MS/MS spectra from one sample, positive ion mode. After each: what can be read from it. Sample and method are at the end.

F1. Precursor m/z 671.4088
167.1061 / 5 C10H15O2+ | 195.1087 / 6 C5H15N4O4+
199.1173 / 4 | 208.1032 / 4 C5H14N5O4+
228.1301 / 4 | 263.1428 / 4
279.1628 / 10 C10H23N4O5+ | 376.2180 / 21
377.2277 / 4 | 473.2776 / 100 C25H37N4O5+
474.2791 / 24 | 475.2852 / 5
655.3785 / 4 | 671.4112 / 37 C35H55N6O7+ (precursor)
ID: [M+H]+ of C35H54N6O7; a weak lead is CC(C)CC(NC(=O)C(Cc1ccccc1)NC(=O)C1CCCN1C(=O)C1CCCN1C(=O)C(NC(=O)C(N)C(C)C)C(C)C)C(=O)O or something close to it. This scan alone may not settle the call. (p = 0.53). Observed at 3.6 min.
Ranked candidates for C35H54N6O7 [M+H]+: CC(C)CC(NC(=O)C(Cc1ccccc1)NC(=O)C1CCCN1C(=O)C1CCCN1C(=O)C(NC(=O)C(N)C(C)C)C(C)C)C(=O)O: 0.53 | CCC(C)C(NC(=O)C(Cc1ccccc1)NC(=O)C1CCCN1C(=O)C1CCCN1C(=O)C(NC(=O)C(N)C(C)C)C(C)C)C(=O)O (in silico): 0.04 | other: 0.43

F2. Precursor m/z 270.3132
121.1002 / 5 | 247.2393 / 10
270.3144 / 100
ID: Tentative composition C18H40N+. This scan alone may not settle the call. Observed at 6.8 min.

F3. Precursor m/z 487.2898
115.0843 / 10 | 116.0695 / 9 C5H10NO2+
120.0659 / 14 C4H10NO3+ | 215.1408 / 30
216.1423 / 12 | 229.1244 / 13
245.1651 / 14 C15H21N2O+ | 273.1614 / 30 C16H21N2O2+
340.8461 / 13 | 360.1879 / 8 C19H26N3O4+
361.1862 / 9 | 370.2181 / 10
473.2028 / 12 | 487.2870 / 100 C26H39N4O5+ (precursor)
ID: C26H39N4O5+; most likely C26H38N4O5 as [M+H]+. No structure assigned. This scan alone may not settle the call. (p = 0.72). Observed at 3.8 min.

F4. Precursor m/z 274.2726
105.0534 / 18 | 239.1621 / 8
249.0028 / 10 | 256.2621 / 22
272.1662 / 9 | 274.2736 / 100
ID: Tentative composition C16H36NO2+. Observed at 4.7 min.

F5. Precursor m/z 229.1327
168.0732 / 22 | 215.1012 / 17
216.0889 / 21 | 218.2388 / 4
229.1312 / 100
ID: Tentative composition C14H17N2O+. This scan alone may not settle the call. Observed at 4.1 min.

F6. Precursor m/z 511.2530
158.0619 / 13 | 166.0591 / 13 C7H8N3O2+
227.1191 / 38 C14H15N2O+ | 229.1174 / 10 C10H17N2O4+
229.1519 / 33 C11H21N2O3+ | 255.1141 / 100
256.1129 / 13 C19H14N+ | 257.1136 / 11
278.1564 / 9 C12H24NO6+ | 283.1053 / 53
348.2048 / 11 C22H26N3O+ | 378.1193 / 12
379.6615 / 9 | 396.1838 / 12
ID: Tentative composition C27H35N4O6+. (p = 0.64). Observed at 3.9 min.

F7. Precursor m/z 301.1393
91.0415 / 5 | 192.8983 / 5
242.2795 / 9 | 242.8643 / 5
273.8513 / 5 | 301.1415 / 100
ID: Tentative composition C16H22NaO4+. This scan alone may not settle the call. Observed at 6.3 min.

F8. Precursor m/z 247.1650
83.0104 / 6 | 85.0972 / 5
124.0846 / 100 C6H10N3+ | 125.0906 / 9
133.0872 / 6 | 164.0131 / 6
165.1022 / 3 | 189.1018 / 4
206.1379 / 8 C10H16N5+ (loss of C2H3N) | 207.1434 / 4
245.1215 / 4 | 247.1646 / 55 C12H19N6+ (precursor)
ID: Tentative composition C12H19N6+. (p = 0.85). Observed at 5.6 min.

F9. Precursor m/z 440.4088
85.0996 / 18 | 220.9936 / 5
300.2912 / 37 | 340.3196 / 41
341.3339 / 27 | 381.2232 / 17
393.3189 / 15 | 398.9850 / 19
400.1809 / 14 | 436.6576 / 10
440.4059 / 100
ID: Tentative composition C27H54NO3+. Observed at 6.7 min.

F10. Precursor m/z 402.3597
239.2498 / 10 | 283.2635 / 73 C18H35O2+
284.2680 / 35 | 299.1945 / 15
339.2159 / 10 | 398.8729 / 4
400.6950 / 5 | 402.3583 / 100 C23H48NO4+ (precursor)
ID: [M]+ of C23H48NO4; a weak lead is 2-hexadecanoyloxyethyl-bis(2-hydroxyethyl)-methylazanium, CCCCCCCCCCCCCCCC(=O)OCC[N+](C)(CCO)CCO or something close to it. This scan alone may not settle the call. (p = 0.64). Observed at 6.3 min.
Ranked candidates: 2-hexadecanoyloxyethyl-bis(2-hydroxyethyl)-methylazanium, CCCCCCCCCCCCCCCC(=O)OCC[N+](C)(CCO)CCO as [M]+: 0.64 | 2-[2-[2-(methylamino)ethoxy]ethoxy]ethyl hexadecanoate, CCCCCCCCCCCCCCCC(=O)OCCOCCOCCNC as [M+H]+: 0.03 | other: 0.33

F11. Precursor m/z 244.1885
81.0706 / 10 C6H9+ | 107.0817 / 6
110.0955 / 11 C7H12N+ | 163.1373 / 6
164.1468 / 8 | 173.1365 / 13
180.1818 / 15 | 217.1477 / 7
226.1060 / 10 | 226.1794 / 100 C13H24NO2+ (loss of H2O)
227.1155 / 11 | 227.1812 / 7
228.2298 / 8 | 244.1878 / 29 C13H26NO3+ (precursor)
ID: [M+H]+ of C13H25NO3; a weak lead is N-Undecanoylglycine, CCCCCCCCCCC(=O)NCC(=O)O or something close to it. (p = 0.52). Observed at 4.1 min.
Ranked candidates for C13H25NO3 [M+H]+: N-Undecanoylglycine, CCCCCCCCCCC(=O)NCC(=O)O: 0.52 | other: 0.48

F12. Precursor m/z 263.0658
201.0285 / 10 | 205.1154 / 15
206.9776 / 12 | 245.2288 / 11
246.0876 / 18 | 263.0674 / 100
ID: Composition C15H12NaO3+; not identified further. This ion alone may not settle the call. Observed at 4.8 min.

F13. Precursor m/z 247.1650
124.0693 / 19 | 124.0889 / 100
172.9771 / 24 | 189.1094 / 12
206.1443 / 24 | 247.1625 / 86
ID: Tentative composition C12H19N6+. This scan alone may not settle the call. Some main peaks are unassigned, so the spectrum may be mixed. Observed at 6.4 min.

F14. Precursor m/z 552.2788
162.1025 / 17 C9H12N3+ | 250.9178 / 12
266.1251 / 13 | 278.1561 / 12
302.1364 / 13 | 331.1627 / 20
342.1359 / 20 | 342.9706 / 13
439.1736 / 13 | 439.1990 / 26
440.1888 / 14 | 526.5031 / 13
530.2873 / 17 | 552.2787 / 100 C27H39N5NaO6+ (precursor)
ID: C27H39N5NaO6+; most likely C27H39N5O6 as [M+Na]+. No structure assigned. This scan alone may not settle the call. (p = 0.86). Observed at 3.2 min.
Ranked candidates for C27H39N5O6 [M+Na]+: CCC(C)C(NC(=O)C1CCCN1C(=O)C(Cc1ccccc1)NC(=O)C1CCCN1C(=O)CN)C(=O)O: 0.39 | CC(C)CC(NC(=O)C1CCCN1C(=O)C(Cc1ccccc1)NC(=O)C1CCCN1C(=O)CN)C(=O)O: 0.09 | other: 0.52

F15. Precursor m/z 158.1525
102.0901 / 14 C5H12NO+ (loss of C4H8) | 106.9887 / 8
158.1526 / 100 C9H20NO+ (precursor)
ID: C9H20NO+; most likely C9H19NO as [M+H]+. No structure assigned. This scan alone may not settle the call. (p = 0.73). Observed at 4.4 min.

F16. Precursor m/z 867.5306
197.1264 / 20 | 217.1321 / 13 C13H17N2O+
245.1142 / 9 | 296.1985 / 41
360.1903 / 15 | 376.2208 / 9
377.2335 / 11 | 395.2625 / 21
473.2751 / 77 | 474.2776 / 15
475.2970 / 10 | 476.2928 / 10
493.3233 / 9 | 867.5283 / 100 C45H71N8O9+ (precursor)
ID: C45H71N8O9+; most likely C45H70N8O9 as [M+H]+. No structure assigned. This scan alone may not settle the call. (p = 0.74). Observed at 3.9 min.

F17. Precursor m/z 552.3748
166.0256 / 8 | 183.1458 / 20
197.1190 / 4 | 211.1424 / 37 C11H19N2O2+
212.1475 / 8 | 229.1537 / 40 C11H21N2O3+
230.1594 / 9 | 244.1308 / 7
324.2260 / 11 | 325.2295 / 5
343.2411 / 12 | 526.9779 / 5
550.8295 / 5 | 552.3735 / 100 C28H50N5O6+ (precursor)
ID: C28H50N5O6+; most likely C28H49N5O6 as [M+H]+. No structure assigned. This scan alone may not settle the call. (p = 0.88). Observed at 3.5 min.
Ranked candidates for C28H49N5O6 [M+H]+: CCC(C)C(N)C(=O)N1CCCC1C(=O)NC(C(=O)N1CCCC1C(=O)NC(C(=O)O)C(C)CC)C(C)CC (in silico): 0.13 | CC(C)CC(N)C(=O)N1CCCC1C(=O)NC(CC(C)C)C(=O)N1CCCC1C(=O)NC(CC(C)C)C(=O)O: 0.04 | other: 0.83

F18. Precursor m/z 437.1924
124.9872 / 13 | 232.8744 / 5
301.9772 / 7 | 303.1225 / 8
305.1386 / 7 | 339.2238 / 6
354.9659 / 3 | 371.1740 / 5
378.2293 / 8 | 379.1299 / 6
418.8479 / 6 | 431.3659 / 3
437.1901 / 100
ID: Tentative composition C24H30NaO6+. This ion alone may not settle the call. Observed at 5.2 min.

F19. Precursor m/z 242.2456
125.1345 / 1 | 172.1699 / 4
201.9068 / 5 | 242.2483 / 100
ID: Tentative composition C15H32NO+. This scan alone may not settle the call. Observed at 6.7 min.

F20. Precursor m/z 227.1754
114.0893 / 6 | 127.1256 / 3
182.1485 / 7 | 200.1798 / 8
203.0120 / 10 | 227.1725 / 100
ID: Composition C12H23N2O2+; not identified further. This scan alone may not settle the call. Observed at 3.3 min.

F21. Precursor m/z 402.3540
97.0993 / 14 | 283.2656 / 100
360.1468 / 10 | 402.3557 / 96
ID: Composition C23H48NO4+; not identified further. This scan alone may not settle the call. Observed at 6.2 min.

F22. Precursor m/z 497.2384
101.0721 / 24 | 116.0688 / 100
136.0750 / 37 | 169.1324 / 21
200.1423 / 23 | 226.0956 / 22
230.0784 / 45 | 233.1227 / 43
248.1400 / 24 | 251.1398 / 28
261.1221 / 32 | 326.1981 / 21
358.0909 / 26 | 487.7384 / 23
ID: Small ions: 116.0688 C5H10NO2+, 101.0721 C4H9N2O+. Observed at 3.3 min.

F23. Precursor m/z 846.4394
119.0689 / 6 C5H11O3+ | 119.0868 / 9 C9H11+
147.0674 / 7 | 279.1161 / 7 C22H15+
281.1364 / 10 C15H21O5+ | 303.1219 / 5 C17H19O5+
398.1845 / 6 | 415.1643 / 10 C30H23O2+
415.2121 / 54 | 416.2080 / 18
432.2363 / 19 C24H34NO6+ | 433.2374 / 13
437.1934 / 100 | 437.2443 / 7 C31H33O2+
ID: Tentative composition C48H64NO12+. This ion alone may not settle the call. (p = 0.66). Observed at 5.2 min.

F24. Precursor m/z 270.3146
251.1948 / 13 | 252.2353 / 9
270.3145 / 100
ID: Tentative composition C18H40N+. This scan alone may not settle the call. Observed at 6.8 min.

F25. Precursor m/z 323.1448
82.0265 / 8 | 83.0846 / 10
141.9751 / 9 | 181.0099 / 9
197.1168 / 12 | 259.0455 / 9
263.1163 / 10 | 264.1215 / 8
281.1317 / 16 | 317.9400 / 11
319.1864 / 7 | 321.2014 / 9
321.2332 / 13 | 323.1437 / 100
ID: Tentative composition C15H24NaO6+. This scan alone may not settle the call. Observed at 5.0 min.

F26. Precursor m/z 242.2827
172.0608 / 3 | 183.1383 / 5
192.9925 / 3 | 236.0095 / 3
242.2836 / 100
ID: Tentative composition C16H36N+. Observed at 6.2 min.

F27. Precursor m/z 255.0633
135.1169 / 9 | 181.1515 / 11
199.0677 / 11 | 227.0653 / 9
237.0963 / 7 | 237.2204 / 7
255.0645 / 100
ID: Composition C15H11O4+; not identified further. This scan alone may not settle the call. Observed at 3.4 min.

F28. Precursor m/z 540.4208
102.0905 / 6 C5H12NO+ | 123.1145 / 5 C9H15+
200.9439 / 6 | 283.2625 / 24 C18H35O2+
284.2510 / 6 | 286.1828 / 8
340.3158 / 30 C21H42NO2+ | 341.3242 / 11
342.3293 / 5 | 367.3343 / 6
442.9279 / 7 | 507.4997 / 6
537.4862 / 8 | 540.4226 / 100 C31H58NO6+ (precursor)
ID: Tentative composition C31H58NO6+. This scan alone may not settle the call. (p = 0.71). Observed at 6.8 min.

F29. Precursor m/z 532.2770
86.0965 / 69 C5H12N+ | 87.1018 / 13
118.0722 / 12 | 203.1363 / 65
217.0816 / 12 C8H13N2O5+ | 284.0869 / 13 C11H14N3O6+
302.1451 / 50 C11H20N5O5+ | 323.0820 / 11
330.1430 / 100 | 331.1436 / 28
442.9510 / 11 | 443.2313 / 68
509.2856 / 12 | 509.9462 / 11
ID: Tentative composition C26H38N5O7+. (p = 0.51). Observed at 3.4 min.

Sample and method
Species: Staphylococcus aureus
Mass spectrometer: maXis
Study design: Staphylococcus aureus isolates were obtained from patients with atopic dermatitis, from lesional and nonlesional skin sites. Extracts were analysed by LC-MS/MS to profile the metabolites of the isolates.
Material: bacterial isolate extract
Clinical group: atopic dermatitis
Extract: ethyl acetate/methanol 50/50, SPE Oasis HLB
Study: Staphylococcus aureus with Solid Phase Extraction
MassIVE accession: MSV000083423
